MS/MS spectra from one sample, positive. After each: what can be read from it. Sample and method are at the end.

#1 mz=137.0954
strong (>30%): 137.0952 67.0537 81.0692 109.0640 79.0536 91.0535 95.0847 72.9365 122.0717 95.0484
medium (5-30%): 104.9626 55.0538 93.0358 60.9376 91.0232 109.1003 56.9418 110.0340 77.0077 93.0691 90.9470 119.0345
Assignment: Fragments: 109.0640 C7H9O+, 81.0692 C6H9+, 79.0536 C6H7+, 67.0537 C5H7+. C9H13O+; most likely C9H12O as [M+H]+. No structure assigned. (p = 0.81). Observed at 735 s.

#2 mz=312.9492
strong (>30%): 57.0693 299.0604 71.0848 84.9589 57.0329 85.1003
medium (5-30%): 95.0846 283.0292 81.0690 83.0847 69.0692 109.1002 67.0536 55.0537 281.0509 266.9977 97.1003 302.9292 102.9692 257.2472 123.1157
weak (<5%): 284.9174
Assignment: Likely metal adduct ion. (p = 0.86). Observed at 700 s.

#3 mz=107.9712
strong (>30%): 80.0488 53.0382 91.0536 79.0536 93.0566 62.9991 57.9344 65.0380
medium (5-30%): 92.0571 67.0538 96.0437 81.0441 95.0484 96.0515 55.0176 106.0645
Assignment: Unknown. Observed at 730 s.

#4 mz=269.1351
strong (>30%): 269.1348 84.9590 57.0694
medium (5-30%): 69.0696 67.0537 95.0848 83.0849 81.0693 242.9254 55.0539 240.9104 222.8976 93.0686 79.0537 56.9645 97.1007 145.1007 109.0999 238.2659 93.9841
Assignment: Best ion formula, uncertain: C12H22NaO5+. This ion alone may not settle the call. (p = 0.63). Observed at 700 s.

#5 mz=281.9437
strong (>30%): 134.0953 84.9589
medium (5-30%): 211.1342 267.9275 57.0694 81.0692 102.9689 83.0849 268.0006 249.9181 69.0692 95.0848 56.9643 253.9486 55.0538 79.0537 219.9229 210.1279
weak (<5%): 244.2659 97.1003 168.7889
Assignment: By mass alone: 81.0692 C6H9+, 79.0537 C6H7+, 69.0692 C5H9+, 57.0694 C4H9+, 55.0538 C4H7+. Observed at 702 s.

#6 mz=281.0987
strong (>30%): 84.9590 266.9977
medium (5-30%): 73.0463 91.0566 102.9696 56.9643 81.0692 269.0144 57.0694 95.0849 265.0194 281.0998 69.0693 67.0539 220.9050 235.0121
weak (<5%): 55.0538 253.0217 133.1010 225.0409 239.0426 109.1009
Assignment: Likely calcium adduct ion: CaC12H21N2OS+. (p = 0.84). Observed at 706 s.

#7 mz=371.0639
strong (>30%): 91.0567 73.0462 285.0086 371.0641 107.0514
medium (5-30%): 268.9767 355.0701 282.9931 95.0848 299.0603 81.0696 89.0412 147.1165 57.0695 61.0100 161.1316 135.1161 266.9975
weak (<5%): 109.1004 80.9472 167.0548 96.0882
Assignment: Likely siloxane background ion. (p = 0.95). Observed at 724 s.

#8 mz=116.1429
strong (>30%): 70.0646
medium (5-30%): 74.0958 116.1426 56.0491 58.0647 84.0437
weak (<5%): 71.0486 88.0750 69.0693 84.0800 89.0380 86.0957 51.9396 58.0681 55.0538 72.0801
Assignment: Peaks explained: 74.0958 C4H12N+, 58.0647 C3H8N+. Best ion formula, uncertain: C7H18N+. Some main peaks are unassigned, so the spectrum may be mixed. Observed at 728 s.

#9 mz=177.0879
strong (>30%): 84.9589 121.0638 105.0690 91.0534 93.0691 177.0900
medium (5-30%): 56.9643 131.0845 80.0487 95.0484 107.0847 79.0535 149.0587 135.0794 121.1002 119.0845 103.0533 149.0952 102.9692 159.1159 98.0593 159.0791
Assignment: Fragment formulas: 121.0638 C8H9O+, 105.0690 C8H9+, 93.0691 C7H9+, 91.0534 C7H7+. Ion formula C11H13O2+; adduct and structure open. (p = 0.92). Observed at 735 s.

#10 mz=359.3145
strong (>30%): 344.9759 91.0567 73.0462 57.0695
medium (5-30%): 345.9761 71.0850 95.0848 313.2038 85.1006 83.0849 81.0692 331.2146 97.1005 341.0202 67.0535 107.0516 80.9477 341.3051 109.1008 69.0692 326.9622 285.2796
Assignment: Assigned ions: 95.0848 C7H11+, 85.1006 C6H13+, 71.0850 C5H11+, 57.0695 C4H9+. Ion formula C21H43O4+; adduct and structure open. Some main peaks are unassigned, so the spectrum may be mixed. Observed at 722 s.

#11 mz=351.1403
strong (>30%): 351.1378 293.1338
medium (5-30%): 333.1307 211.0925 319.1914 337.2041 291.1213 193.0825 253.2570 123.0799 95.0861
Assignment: Fragments: 293.1338 C14H22NaO5+, 211.0925 C9H16NaO4+. Best ion formula, uncertain: C16H24NaO7+. (p = 0.74). Observed at 735 s.
Candidates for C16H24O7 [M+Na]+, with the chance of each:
O=C(O)CC=CCC1C(O)CC(O)C1CCC(=O)CCC(=O)O (0.34)
other (0.66)

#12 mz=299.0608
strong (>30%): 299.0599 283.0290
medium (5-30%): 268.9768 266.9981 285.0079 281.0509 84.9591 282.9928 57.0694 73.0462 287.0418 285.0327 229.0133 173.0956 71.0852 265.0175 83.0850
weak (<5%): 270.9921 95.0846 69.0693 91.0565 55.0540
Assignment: By mass alone: 95.0846 C7H11+, 83.0850 C6H11+, 71.0852 C5H11+, 69.0693 C5H9+, 57.0694 C4H9+, 55.0540 C4H7+. Observed at 723 s.

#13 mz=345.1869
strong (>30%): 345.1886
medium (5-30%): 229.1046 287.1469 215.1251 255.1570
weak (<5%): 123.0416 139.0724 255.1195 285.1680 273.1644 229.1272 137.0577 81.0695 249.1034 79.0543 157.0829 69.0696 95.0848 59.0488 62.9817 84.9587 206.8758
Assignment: By mass alone: 95.0848 C7H11+, 81.0695 C6H9+, 69.0696 C5H9+, 59.0488 C3H7O+. Observed at 739 s.

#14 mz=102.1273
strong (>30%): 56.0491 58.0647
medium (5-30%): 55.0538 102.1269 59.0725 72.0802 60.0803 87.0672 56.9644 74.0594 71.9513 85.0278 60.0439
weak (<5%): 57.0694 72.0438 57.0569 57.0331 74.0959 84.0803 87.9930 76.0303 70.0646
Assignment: C6H16N+; most likely C6H15N as [M+H]+. No structure assigned. Observed at 728 s.

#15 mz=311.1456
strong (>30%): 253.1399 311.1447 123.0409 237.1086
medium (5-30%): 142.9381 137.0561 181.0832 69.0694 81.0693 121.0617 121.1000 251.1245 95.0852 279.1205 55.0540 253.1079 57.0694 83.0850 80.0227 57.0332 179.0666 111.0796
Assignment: Main product ions: 253.1399 C12H22NaO4+, 123.0409 C5H8NaO2+. Best ion formula, uncertain: C14H24NaO6+. (p = 0.82). Observed at 738 s.

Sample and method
Acquired on: Orbitrap Fusion Lumos
Sample: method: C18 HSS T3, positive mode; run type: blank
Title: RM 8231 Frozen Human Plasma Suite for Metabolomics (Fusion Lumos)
